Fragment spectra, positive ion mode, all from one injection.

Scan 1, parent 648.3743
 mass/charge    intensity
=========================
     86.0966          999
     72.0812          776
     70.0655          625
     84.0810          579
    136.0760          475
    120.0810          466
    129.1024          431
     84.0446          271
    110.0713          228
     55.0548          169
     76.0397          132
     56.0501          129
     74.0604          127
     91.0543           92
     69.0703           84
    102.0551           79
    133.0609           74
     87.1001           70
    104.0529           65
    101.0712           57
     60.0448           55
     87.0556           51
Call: By mass alone: 136.0760 C8H10NO+, 129.1024 C6H13N2O+, 120.0810 C8H10N+, 110.0713 C5H8N3+, 102.0551 C4H8NO2+, 101.0712 C4H9N2O+, 91.0543 C7H7+, 87.0556 C3H7N2O+, 86.0966 C5H12N+, 84.0810 C5H10N+, 84.0446 C4H6NO+, 76.0397 C2H6NO2+, 74.0604 C3H8NO+, 72.0812 C4H10N+, 70.0655 C4H8N+, 69.0703 C5H9+, 60.0448 C2H6NO+, 56.0501 C3H6N+, 55.0548 C4H7+. Possible markers: 136.0760 (tyrosine immonium), 120.0810 (phenylalanine immonium), 110.0713 (histidine immonium). It comes off at 4.5 min.

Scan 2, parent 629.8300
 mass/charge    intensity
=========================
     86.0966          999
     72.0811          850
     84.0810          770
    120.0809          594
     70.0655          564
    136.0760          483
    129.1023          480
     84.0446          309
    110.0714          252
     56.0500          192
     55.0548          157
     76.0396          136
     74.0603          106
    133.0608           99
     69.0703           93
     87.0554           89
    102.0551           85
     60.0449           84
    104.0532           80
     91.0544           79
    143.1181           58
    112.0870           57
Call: By mass alone: 143.1181 C7H15N2O+, 136.0760 C8H10NO+, 129.1023 C6H13N2O+, 120.0809 C8H10N+, 112.0870 C5H10N3+, 110.0714 C5H8N3+, 102.0551 C4H8NO2+, 91.0544 C7H7+, 87.0554 C3H7N2O+, 86.0966 C5H12N+, 84.0810 C5H10N+, 84.0446 C4H6NO+, 76.0396 C2H6NO2+, 74.0603 C3H8NO+, 72.0811 C4H10N+, 70.0655 C4H8N+, 69.0703 C5H9+, 60.0449 C2H6NO+, 56.0500 C3H6N+, 55.0548 C4H7+. Possible markers: 136.0760 (tyrosine immonium), 120.0809 (phenylalanine immonium), 110.0714 (histidine immonium). It comes off at 4.5 min.

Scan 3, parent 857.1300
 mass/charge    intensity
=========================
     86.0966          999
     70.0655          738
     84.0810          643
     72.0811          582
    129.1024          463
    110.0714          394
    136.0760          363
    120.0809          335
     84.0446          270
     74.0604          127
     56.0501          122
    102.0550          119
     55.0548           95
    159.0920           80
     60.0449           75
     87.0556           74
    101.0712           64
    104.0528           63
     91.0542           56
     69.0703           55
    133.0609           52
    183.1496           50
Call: By mass alone: 159.0920 C10H11N2+, 136.0760 C8H10NO+, 129.1024 C6H13N2O+, 120.0809 C8H10N+, 110.0714 C5H8N3+, 102.0550 C4H8NO2+, 101.0712 C4H9N2O+, 91.0542 C7H7+, 87.0556 C3H7N2O+, 86.0966 C5H12N+, 84.0810 C5H10N+, 84.0446 C4H6NO+, 74.0604 C3H8NO+, 72.0811 C4H10N+, 70.0655 C4H8N+, 69.0703 C5H9+, 60.0449 C2H6NO+, 56.0501 C3H6N+, 55.0548 C4H7+. Possible markers: 136.0760 (tyrosine immonium), 120.0809 (phenylalanine immonium), 110.0714 (histidine immonium). It comes off at 4.5 min.

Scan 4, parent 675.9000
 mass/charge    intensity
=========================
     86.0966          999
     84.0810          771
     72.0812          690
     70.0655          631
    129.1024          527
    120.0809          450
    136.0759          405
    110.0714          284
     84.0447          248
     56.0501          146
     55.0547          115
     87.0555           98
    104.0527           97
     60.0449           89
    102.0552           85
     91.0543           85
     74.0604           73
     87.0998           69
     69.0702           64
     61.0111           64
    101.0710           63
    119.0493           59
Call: By mass alone: 136.0759 C8H10NO+, 129.1024 C6H13N2O+, 120.0809 C8H10N+, 110.0714 C5H8N3+, 102.0552 C4H8NO2+, 101.0710 C4H9N2O+, 91.0543 C7H7+, 87.0555 C3H7N2O+, 86.0966 C5H12N+, 84.0810 C5H10N+, 84.0447 C4H6NO+, 74.0604 C3H8NO+, 72.0812 C4H10N+, 70.0655 C4H8N+, 69.0702 C5H9+, 60.0449 C2H6NO+, 56.0501 C3H6N+, 55.0547 C4H7+. Possible markers: 136.0759 (tyrosine immonium), 120.0809 (phenylalanine immonium), 110.0714 (histidine immonium). It comes off at 4.5 min.

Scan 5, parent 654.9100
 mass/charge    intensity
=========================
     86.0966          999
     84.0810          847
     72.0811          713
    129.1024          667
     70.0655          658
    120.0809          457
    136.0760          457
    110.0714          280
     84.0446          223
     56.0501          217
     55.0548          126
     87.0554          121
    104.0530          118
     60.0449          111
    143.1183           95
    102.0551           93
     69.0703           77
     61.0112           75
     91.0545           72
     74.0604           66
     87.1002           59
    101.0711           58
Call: By mass alone: 143.1183 C7H15N2O+, 136.0760 C8H10NO+, 129.1024 C6H13N2O+, 120.0809 C8H10N+, 110.0714 C5H8N3+, 102.0551 C4H8NO2+, 101.0711 C4H9N2O+, 91.0545 C7H7+, 87.0554 C3H7N2O+, 86.0966 C5H12N+, 84.0810 C5H10N+, 84.0446 C4H6NO+, 74.0604 C3H8NO+, 72.0811 C4H10N+, 70.0655 C4H8N+, 69.0703 C5H9+, 60.0449 C2H6NO+, 56.0501 C3H6N+, 55.0548 C4H7+. Possible markers: 136.0760 (tyrosine immonium), 120.0809 (phenylalanine immonium), 110.0714 (histidine immonium). It comes off at 4.4 min.

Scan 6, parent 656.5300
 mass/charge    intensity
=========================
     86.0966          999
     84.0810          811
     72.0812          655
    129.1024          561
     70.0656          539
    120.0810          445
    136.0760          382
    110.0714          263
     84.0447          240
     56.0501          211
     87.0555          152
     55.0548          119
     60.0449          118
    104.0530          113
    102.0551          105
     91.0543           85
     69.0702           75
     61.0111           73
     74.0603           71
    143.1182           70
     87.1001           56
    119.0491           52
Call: By mass alone: 143.1182 C7H15N2O+, 136.0760 C8H10NO+, 129.1024 C6H13N2O+, 120.0810 C8H10N+, 110.0714 C5H8N3+, 102.0551 C4H8NO2+, 91.0543 C7H7+, 87.0555 C3H7N2O+, 86.0966 C5H12N+, 84.0810 C5H10N+, 84.0447 C4H6NO+, 74.0603 C3H8NO+, 72.0812 C4H10N+, 70.0656 C4H8N+, 69.0702 C5H9+, 60.0449 C2H6NO+, 56.0501 C3H6N+, 55.0548 C4H7+. Possible markers: 136.0760 (tyrosine immonium), 120.0810 (phenylalanine immonium), 110.0714 (histidine immonium). It comes off at 4.5 min.

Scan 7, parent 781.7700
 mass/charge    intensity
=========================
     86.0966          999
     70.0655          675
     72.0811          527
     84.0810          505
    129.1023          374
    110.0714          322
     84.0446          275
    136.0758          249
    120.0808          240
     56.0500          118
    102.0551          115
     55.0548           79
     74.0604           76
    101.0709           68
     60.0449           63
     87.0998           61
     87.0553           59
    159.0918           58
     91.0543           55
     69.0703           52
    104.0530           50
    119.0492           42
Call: By mass alone: 159.0918 C10H11N2+, 136.0758 C8H10NO+, 129.1023 C6H13N2O+, 120.0808 C8H10N+, 110.0714 C5H8N3+, 102.0551 C4H8NO2+, 101.0709 C4H9N2O+, 91.0543 C7H7+, 87.0553 C3H7N2O+, 86.0966 C5H12N+, 84.0810 C5H10N+, 84.0446 C4H6NO+, 74.0604 C3H8NO+, 72.0811 C4H10N+, 70.0655 C4H8N+, 69.0703 C5H9+, 60.0449 C2H6NO+, 56.0500 C3H6N+, 55.0548 C4H7+. Possible markers: 136.0758 (tyrosine immonium), 120.0808 (phenylalanine immonium), 110.0714 (histidine immonium). It comes off at 4.6 min.

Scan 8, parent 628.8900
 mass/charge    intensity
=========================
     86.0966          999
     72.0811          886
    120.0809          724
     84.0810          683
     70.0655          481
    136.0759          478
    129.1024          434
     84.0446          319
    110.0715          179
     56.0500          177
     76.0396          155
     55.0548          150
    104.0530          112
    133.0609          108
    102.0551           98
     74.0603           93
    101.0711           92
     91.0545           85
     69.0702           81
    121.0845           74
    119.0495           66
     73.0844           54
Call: By mass alone: 136.0759 C8H10NO+, 129.1024 C6H13N2O+, 120.0809 C8H10N+, 110.0715 C5H8N3+, 102.0551 C4H8NO2+, 101.0711 C4H9N2O+, 91.0545 C7H7+, 86.0966 C5H12N+, 84.0810 C5H10N+, 84.0446 C4H6NO+, 76.0396 C2H6NO2+, 74.0603 C3H8NO+, 72.0811 C4H10N+, 70.0655 C4H8N+, 69.0702 C5H9+, 56.0500 C3H6N+, 55.0548 C4H7+. Possible markers: 136.0759 (tyrosine immonium), 120.0809 (phenylalanine immonium), 110.0715 (histidine immonium). It comes off at 4.6 min.

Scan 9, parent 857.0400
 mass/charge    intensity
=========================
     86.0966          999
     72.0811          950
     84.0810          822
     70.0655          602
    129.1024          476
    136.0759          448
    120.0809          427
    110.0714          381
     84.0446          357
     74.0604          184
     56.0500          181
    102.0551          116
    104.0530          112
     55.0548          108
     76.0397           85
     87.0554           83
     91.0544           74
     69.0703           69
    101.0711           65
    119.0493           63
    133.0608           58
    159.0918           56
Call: By mass alone: 159.0918 C10H11N2+, 136.0759 C8H10NO+, 129.1024 C6H13N2O+, 120.0809 C8H10N+, 110.0714 C5H8N3+, 102.0551 C4H8NO2+, 101.0711 C4H9N2O+, 91.0544 C7H7+, 87.0554 C3H7N2O+, 86.0966 C5H12N+, 84.0810 C5H10N+, 84.0446 C4H6NO+, 76.0397 C2H6NO2+, 74.0604 C3H8NO+, 72.0811 C4H10N+, 70.0655 C4H8N+, 69.0703 C5H9+, 56.0500 C3H6N+, 55.0548 C4H7+. Possible markers: 136.0759 (tyrosine immonium), 120.0809 (phenylalanine immonium), 110.0714 (histidine immonium). It comes off at 4.6 min.

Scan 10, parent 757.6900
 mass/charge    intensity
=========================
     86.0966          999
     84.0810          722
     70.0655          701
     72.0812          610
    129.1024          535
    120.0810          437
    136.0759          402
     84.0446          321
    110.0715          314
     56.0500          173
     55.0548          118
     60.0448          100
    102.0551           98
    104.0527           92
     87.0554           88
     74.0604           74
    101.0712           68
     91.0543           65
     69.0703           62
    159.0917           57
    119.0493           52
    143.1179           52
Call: By mass alone: 159.0917 C10H11N2+, 143.1179 C7H15N2O+, 136.0759 C8H10NO+, 129.1024 C6H13N2O+, 120.0810 C8H10N+, 110.0715 C5H8N3+, 102.0551 C4H8NO2+, 101.0712 C4H9N2O+, 91.0543 C7H7+, 87.0554 C3H7N2O+, 86.0966 C5H12N+, 84.0810 C5H10N+, 84.0446 C4H6NO+, 74.0604 C3H8NO+, 72.0812 C4H10N+, 70.0655 C4H8N+, 69.0703 C5H9+, 60.0448 C2H6NO+, 56.0500 C3H6N+, 55.0548 C4H7+. Possible markers: 136.0759 (tyrosine immonium), 120.0810 (phenylalanine immonium), 110.0715 (histidine immonium). It comes off at 4.6 min.

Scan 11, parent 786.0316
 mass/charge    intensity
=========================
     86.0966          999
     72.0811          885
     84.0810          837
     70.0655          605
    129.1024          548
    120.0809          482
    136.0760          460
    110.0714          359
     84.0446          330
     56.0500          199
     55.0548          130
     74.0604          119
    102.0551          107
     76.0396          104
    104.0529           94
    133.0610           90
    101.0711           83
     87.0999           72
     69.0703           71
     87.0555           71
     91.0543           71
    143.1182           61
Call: By mass alone: 143.1182 C7H15N2O+, 136.0760 C8H10NO+, 129.1024 C6H13N2O+, 120.0809 C8H10N+, 110.0714 C5H8N3+, 102.0551 C4H8NO2+, 101.0711 C4H9N2O+, 91.0543 C7H7+, 87.0555 C3H7N2O+, 86.0966 C5H12N+, 84.0810 C5H10N+, 84.0446 C4H6NO+, 76.0396 C2H6NO2+, 74.0604 C3H8NO+, 72.0811 C4H10N+, 70.0655 C4H8N+, 69.0703 C5H9+, 56.0500 C3H6N+, 55.0548 C4H7+. Possible markers: 136.0760 (tyrosine immonium), 120.0809 (phenylalanine immonium), 110.0714 (histidine immonium). It comes off at 4.5 min.

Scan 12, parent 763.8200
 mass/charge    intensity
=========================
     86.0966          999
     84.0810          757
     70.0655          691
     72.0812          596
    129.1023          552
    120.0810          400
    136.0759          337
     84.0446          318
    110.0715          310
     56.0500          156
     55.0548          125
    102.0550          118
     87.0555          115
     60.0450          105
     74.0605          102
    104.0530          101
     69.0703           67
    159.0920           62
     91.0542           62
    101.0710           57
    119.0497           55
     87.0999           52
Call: By mass alone: 159.0920 C10H11N2+, 136.0759 C8H10NO+, 129.1023 C6H13N2O+, 120.0810 C8H10N+, 110.0715 C5H8N3+, 102.0550 C4H8NO2+, 101.0710 C4H9N2O+, 91.0542 C7H7+, 87.0555 C3H7N2O+, 86.0966 C5H12N+, 84.0810 C5H10N+, 84.0446 C4H6NO+, 74.0605 C3H8NO+, 72.0812 C4H10N+, 70.0655 C4H8N+, 69.0703 C5H9+, 60.0450 C2H6NO+, 56.0500 C3H6N+, 55.0548 C4H7+. Possible markers: 136.0759 (tyrosine immonium), 120.0810 (phenylalanine immonium), 110.0715 (histidine immonium). It comes off at 4.5 min.

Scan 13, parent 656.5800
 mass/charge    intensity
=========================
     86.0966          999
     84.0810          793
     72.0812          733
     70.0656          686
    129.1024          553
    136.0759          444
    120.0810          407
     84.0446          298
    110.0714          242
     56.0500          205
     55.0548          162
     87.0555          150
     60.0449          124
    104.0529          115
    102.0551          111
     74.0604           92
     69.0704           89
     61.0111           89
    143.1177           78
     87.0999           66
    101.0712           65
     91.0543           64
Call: By mass alone: 136.0759 C8H10NO+, 129.1024 C6H13N2O+, 120.0810 C8H10N+, 110.0714 C5H8N3+, 102.0551 C4H8NO2+, 101.0712 C4H9N2O+, 91.0543 C7H7+, 87.0555 C3H7N2O+, 86.0966 C5H12N+, 84.0810 C5H10N+, 84.0446 C4H6NO+, 74.0604 C3H8NO+, 72.0812 C4H10N+, 70.0656 C4H8N+, 69.0704 C5H9+, 60.0449 C2H6NO+, 56.0500 C3H6N+, 55.0548 C4H7+. Possible markers: 136.0759 (tyrosine immonium), 120.0810 (phenylalanine immonium), 110.0714 (histidine immonium). Candidate ion formulas, none certain: C39H78NO6+, score 0.28. It comes off at 4.5 min.

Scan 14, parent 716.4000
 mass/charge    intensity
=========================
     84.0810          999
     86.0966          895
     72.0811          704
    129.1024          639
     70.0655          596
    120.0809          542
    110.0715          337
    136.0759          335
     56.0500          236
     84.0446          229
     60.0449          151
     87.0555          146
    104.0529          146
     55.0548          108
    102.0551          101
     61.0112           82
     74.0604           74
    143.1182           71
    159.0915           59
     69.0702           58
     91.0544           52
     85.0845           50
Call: By mass alone: 159.0915 C10H11N2+, 143.1182 C7H15N2O+, 136.0759 C8H10NO+, 129.1024 C6H13N2O+, 120.0809 C8H10N+, 110.0715 C5H8N3+, 102.0551 C4H8NO2+, 91.0544 C7H7+, 87.0555 C3H7N2O+, 86.0966 C5H12N+, 84.0810 C5H10N+, 84.0446 C4H6NO+, 74.0604 C3H8NO+, 72.0811 C4H10N+, 70.0655 C4H8N+, 69.0702 C5H9+, 60.0449 C2H6NO+, 56.0500 C3H6N+, 55.0548 C4H7+. Possible markers: 136.0759 (tyrosine immonium), 120.0809 (phenylalanine immonium), 110.0715 (histidine immonium). It comes off at 4.4 min.

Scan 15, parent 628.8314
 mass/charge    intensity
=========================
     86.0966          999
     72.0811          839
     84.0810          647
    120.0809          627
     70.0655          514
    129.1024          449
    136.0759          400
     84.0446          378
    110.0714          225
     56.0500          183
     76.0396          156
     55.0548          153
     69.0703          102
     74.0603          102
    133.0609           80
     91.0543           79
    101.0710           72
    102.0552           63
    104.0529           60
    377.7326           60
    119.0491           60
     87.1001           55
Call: By mass alone: 136.0759 C8H10NO+, 129.1024 C6H13N2O+, 120.0809 C8H10N+, 110.0714 C5H8N3+, 102.0552 C4H8NO2+, 101.0710 C4H9N2O+, 91.0543 C7H7+, 86.0966 C5H12N+, 84.0810 C5H10N+, 84.0446 C4H6NO+, 76.0396 C2H6NO2+, 74.0603 C3H8NO+, 72.0811 C4H10N+, 70.0655 C4H8N+, 69.0703 C5H9+, 56.0500 C3H6N+, 55.0548 C4H7+. Possible markers: 136.0759 (tyrosine immonium), 120.0809 (phenylalanine immonium), 110.0714 (histidine immonium). It comes off at 4.6 min.

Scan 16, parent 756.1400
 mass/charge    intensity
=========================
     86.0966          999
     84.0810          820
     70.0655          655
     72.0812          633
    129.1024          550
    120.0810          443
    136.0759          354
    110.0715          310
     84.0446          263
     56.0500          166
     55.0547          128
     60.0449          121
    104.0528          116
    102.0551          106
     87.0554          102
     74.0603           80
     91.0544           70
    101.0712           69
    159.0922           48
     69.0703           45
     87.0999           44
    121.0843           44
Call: By mass alone: 136.0759 C8H10NO+, 129.1024 C6H13N2O+, 120.0810 C8H10N+, 110.0715 C5H8N3+, 102.0551 C4H8NO2+, 101.0712 C4H9N2O+, 91.0544 C7H7+, 87.0554 C3H7N2O+, 86.0966 C5H12N+, 84.0810 C5H10N+, 84.0446 C4H6NO+, 74.0603 C3H8NO+, 72.0812 C4H10N+, 70.0655 C4H8N+, 60.0449 C2H6NO+, 56.0500 C3H6N+, 55.0547 C4H7+. Possible markers: 136.0759 (tyrosine immonium), 120.0810 (phenylalanine immonium), 110.0715 (histidine immonium). It comes off at 4.5 min.

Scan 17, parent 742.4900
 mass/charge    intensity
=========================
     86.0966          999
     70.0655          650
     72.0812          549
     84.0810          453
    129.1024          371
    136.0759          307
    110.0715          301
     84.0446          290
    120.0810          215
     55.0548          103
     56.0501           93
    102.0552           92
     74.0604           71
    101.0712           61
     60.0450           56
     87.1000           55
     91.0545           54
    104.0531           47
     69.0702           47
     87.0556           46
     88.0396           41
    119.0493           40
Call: By mass alone: 136.0759 C8H10NO+, 129.1024 C6H13N2O+, 120.0810 C8H10N+, 110.0715 C5H8N3+, 102.0552 C4H8NO2+, 101.0712 C4H9N2O+, 91.0545 C7H7+, 86.0966 C5H12N+, 84.0810 C5H10N+, 84.0446 C4H6NO+, 74.0604 C3H8NO+, 72.0812 C4H10N+, 70.0655 C4H8N+, 60.0450 C2H6NO+, 56.0501 C3H6N+, 55.0548 C4H7+. Possible markers: 136.0759 (tyrosine immonium), 120.0810 (phenylalanine immonium), 110.0715 (histidine immonium). It comes off at 4.5 min.

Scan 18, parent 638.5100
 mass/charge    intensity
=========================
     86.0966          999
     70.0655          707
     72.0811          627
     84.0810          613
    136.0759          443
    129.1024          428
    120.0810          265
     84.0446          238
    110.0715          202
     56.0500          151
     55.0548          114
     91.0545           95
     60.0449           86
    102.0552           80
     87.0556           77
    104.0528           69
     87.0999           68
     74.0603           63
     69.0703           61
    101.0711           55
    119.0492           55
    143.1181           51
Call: By mass alone: 143.1181 C7H15N2O+, 136.0759 C8H10NO+, 129.1024 C6H13N2O+, 120.0810 C8H10N+, 110.0715 C5H8N3+, 102.0552 C4H8NO2+, 101.0711 C4H9N2O+, 91.0545 C7H7+, 87.0556 C3H7N2O+, 86.0966 C5H12N+, 84.0810 C5H10N+, 84.0446 C4H6NO+, 74.0603 C3H8NO+, 72.0811 C4H10N+, 70.0655 C4H8N+, 69.0703 C5H9+, 60.0449 C2H6NO+, 56.0500 C3H6N+, 55.0548 C4H7+. Possible markers: 136.0759 (tyrosine immonium), 120.0810 (phenylalanine immonium), 110.0715 (histidine immonium). Candidate ion formulas, none certain: C36H68N3O6+, score 0.16. It comes off at 4.5 min.

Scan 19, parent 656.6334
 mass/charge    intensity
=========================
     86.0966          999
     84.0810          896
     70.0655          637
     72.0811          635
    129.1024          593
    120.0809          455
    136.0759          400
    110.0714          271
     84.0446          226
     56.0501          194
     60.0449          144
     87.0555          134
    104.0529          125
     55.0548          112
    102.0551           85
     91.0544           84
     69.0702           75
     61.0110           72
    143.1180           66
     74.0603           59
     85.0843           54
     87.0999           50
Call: Candidate ion formulas, none certain: C44H82NO2+, score 0.71. Assuming C44H82NO2+: fragment formulas: 91.0544 C7H7+, 69.0702 C5H9+, 55.0548 C4H7+. It comes off at 4.4 min.

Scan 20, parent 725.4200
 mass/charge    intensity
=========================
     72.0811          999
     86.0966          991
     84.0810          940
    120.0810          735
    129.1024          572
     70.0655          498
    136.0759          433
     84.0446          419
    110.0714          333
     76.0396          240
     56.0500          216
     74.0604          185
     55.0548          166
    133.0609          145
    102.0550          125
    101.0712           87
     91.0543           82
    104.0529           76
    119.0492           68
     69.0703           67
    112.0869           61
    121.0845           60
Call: By mass alone: 136.0759 C8H10NO+, 129.1024 C6H13N2O+, 120.0810 C8H10N+, 112.0869 C5H10N3+, 110.0714 C5H8N3+, 102.0550 C4H8NO2+, 101.0712 C4H9N2O+, 91.0543 C7H7+, 86.0966 C5H12N+, 84.0810 C5H10N+, 84.0446 C4H6NO+, 76.0396 C2H6NO2+, 74.0604 C3H8NO+, 72.0811 C4H10N+, 70.0655 C4H8N+, 69.0703 C5H9+, 56.0500 C3H6N+, 55.0548 C4H7+. Possible markers: 136.0759 (tyrosine immonium), 120.0810 (phenylalanine immonium), 110.0714 (histidine immonium). It comes off at 4.5 min.

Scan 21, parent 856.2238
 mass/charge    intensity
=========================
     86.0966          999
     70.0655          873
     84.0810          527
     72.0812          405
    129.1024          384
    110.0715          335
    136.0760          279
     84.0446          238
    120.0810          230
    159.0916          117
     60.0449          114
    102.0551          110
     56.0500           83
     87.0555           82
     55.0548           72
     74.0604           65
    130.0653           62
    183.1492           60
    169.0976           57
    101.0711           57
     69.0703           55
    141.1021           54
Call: By mass alone: 169.0976 C8H13N2O2+, 159.0916 C10H11N2+, 141.1021 C7H13N2O+, 136.0760 C8H10NO+, 130.0653 C9H8N+, 129.1024 C6H13N2O+, 120.0810 C8H10N+, 110.0715 C5H8N3+, 102.0551 C4H8NO2+, 101.0711 C4H9N2O+, 87.0555 C3H7N2O+, 86.0966 C5H12N+, 84.0810 C5H10N+, 84.0446 C4H6NO+, 74.0604 C3H8NO+, 72.0812 C4H10N+, 70.0655 C4H8N+, 69.0703 C5H9+, 60.0449 C2H6NO+, 56.0500 C3H6N+, 55.0548 C4H7+. Possible markers: 136.0760 (tyrosine immonium), 120.0810 (phenylalanine immonium), 110.0715 (histidine immonium). It comes off at 4.5 min.

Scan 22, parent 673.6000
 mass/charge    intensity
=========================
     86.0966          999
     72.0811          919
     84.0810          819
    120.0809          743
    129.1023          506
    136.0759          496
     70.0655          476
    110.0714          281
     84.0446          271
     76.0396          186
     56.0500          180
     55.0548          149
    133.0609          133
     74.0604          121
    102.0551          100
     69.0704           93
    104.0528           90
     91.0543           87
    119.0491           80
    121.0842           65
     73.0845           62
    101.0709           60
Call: By mass alone: 136.0759 C8H10NO+, 129.1023 C6H13N2O+, 120.0809 C8H10N+, 110.0714 C5H8N3+, 102.0551 C4H8NO2+, 101.0709 C4H9N2O+, 91.0543 C7H7+, 86.0966 C5H12N+, 84.0810 C5H10N+, 84.0446 C4H6NO+, 76.0396 C2H6NO2+, 74.0604 C3H8NO+, 72.0811 C4H10N+, 70.0655 C4H8N+, 69.0704 C5H9+, 56.0500 C3H6N+, 55.0548 C4H7+. Possible markers: 136.0759 (tyrosine immonium), 120.0809 (phenylalanine immonium), 110.0714 (histidine immonium). It comes off at 4.6 min.

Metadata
Species: Mus musculus
MS platform: Q Exactive
Study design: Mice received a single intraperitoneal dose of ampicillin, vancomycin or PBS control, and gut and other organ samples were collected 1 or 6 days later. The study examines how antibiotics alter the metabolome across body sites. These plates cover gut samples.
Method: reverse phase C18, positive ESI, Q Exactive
Extract: methanol-water (1:1)
Data set: ABX 3D Mouse Plates 1-16
